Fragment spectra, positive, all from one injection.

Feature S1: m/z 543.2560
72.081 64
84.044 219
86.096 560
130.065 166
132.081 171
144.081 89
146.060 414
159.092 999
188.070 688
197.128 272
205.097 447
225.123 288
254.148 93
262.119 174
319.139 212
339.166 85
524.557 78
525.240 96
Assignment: Ion formula probably C26H35N6O7+. Observed at 4.7 min.
Annotated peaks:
72.081 C4H10N+
84.044 C4H6NO+
86.096 C5H12N+
130.065 C9H8N+
132.081 C9H10N+
144.081 C10H10N+
146.060 C9H8NO+
159.092 C10H11N2+
188.070 C11H10NO2+
197.128 C10H17N2O2+
205.097 C11H13N2O2+
225.123 C11H17N2O3+
262.119 C13H16N3O3+
319.139 C15H19N4O4+
339.166 C15H23N4O5+

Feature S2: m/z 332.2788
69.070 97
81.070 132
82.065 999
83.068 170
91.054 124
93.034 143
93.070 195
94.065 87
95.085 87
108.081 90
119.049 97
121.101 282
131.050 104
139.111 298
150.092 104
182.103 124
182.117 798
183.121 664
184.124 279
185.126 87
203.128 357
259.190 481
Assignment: Ion formula probably C18H38NO4+. A better scan would help confirm this. Observed at 4.8 min.
Annotated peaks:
69.070 C5H9+
81.070 C6H9+
91.054 C7H7+
93.034 C6H5O+
93.070 C7H9+
95.085 C7H11+
119.049 C8H7O+
121.101 C9H13+
139.111 C9H15O+
150.092 C9H12NO+
182.117 C10H16NO2+
203.128 C10H19O4+
259.190 C14H27O4+ (loss of C4H11N)

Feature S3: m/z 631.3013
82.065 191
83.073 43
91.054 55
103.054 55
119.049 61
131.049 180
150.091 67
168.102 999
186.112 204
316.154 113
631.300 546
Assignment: Ion formula probably C36H43N2O8+. Observed at 4.6 min.
Annotated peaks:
82.065 C5H8N+
91.054 C7H7+
103.054 C8H7+
119.049 C8H7O+
131.049 C9H7O+
150.091 C9H12NO+
168.102 C9H14NO2+
186.112 C9H16NO3+
316.154 C18H22NO4+
631.300 precursor

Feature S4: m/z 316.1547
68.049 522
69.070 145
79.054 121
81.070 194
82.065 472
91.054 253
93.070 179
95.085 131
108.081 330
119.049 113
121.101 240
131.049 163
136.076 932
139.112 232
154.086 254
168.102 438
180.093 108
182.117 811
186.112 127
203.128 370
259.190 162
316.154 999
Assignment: C18H22NO4+; most likely C18H21NO4 as [M+H]+. No structure assigned. Observed at 4.6 min.
Structure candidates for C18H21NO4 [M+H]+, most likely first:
COC(=O)C1C2CCC(CC1OC(=O)C=Cc1ccccc1)N2 (in silico): 18%
CN1C2CCC1C(C(=O)O)C(OC(=O)C=Cc1ccccc1)C2: 10%
not listed: 72%
Annotated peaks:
68.049 C4H6N+
69.070 C5H9+
79.054 C6H7+
81.070 C6H9+
82.065 C5H8N+
91.054 C7H7+
93.070 C7H9+
95.085 C7H11+
108.081 C7H10N+
119.049 C8H7O+
121.101 C9H13+
131.049 C9H7O+
136.076 C8H10NO+
139.112 C9H15O+
154.086 C8H12NO2+
168.102 C9H14NO2+
180.093 C14H12+•
182.117 C10H16NO2+
186.112 C9H16NO3+
316.154 precursor

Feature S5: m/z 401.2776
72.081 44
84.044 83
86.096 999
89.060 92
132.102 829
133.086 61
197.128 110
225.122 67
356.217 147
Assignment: By mass alone: 133.086 C6H13O3+, 132.102 C6H14NO2+, 89.060 C4H9O2+, 86.096 C5H12N+, 84.044 C4H6NO+. Observed at 4.6 min.

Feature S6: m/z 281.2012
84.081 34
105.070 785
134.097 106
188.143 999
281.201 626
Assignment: [M+H]+ of C19H24N2, probably 4-ANPP, c1ccc(CCN2CCC(Nc3ccccc3)CC2)cc1. Observed at 4.8 min.
Structure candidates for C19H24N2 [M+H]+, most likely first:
4-ANPP, c1ccc(CCN2CCC(Nc3ccccc3)CC2)cc1: 78%
not listed: 22%
Annotated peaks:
105.070 C8H9+
134.097 C9H12N+
188.143 C13H18N+ (loss of C6H7N)
281.201 precursor

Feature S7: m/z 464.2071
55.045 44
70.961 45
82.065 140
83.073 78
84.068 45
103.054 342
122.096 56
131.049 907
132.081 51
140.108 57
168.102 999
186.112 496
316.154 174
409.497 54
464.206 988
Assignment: Formula candidates: C27H30NO6+ 0.88; C19H34N3O8S+ 0.10. The first would be C27H29NO6 as [M+H]+. If C27H30NO6+: fragments: 316.154 C18H22NO4+, 186.112 C9H16NO3+, 168.102 C9H14NO2+, 140.108 C8H14NO+, 132.081 C9H10N+, 131.049 C9H7O+, 122.096 C8H12N+, 103.054 C8H7+, 82.065 C5H8N+. Observed at 4.7 min.

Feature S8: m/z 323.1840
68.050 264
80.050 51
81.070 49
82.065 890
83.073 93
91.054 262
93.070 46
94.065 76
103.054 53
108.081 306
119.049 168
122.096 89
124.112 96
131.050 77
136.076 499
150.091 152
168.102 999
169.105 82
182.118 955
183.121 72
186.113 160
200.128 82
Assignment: Ion formula probably C16H28NaO5+. This ion alone may not settle the call. Much of the strong signal is not assigned to this ion. Observed at 4.7 min.

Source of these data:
Organism: Homo sapiens
Acquired on: Q Exactive
Sample: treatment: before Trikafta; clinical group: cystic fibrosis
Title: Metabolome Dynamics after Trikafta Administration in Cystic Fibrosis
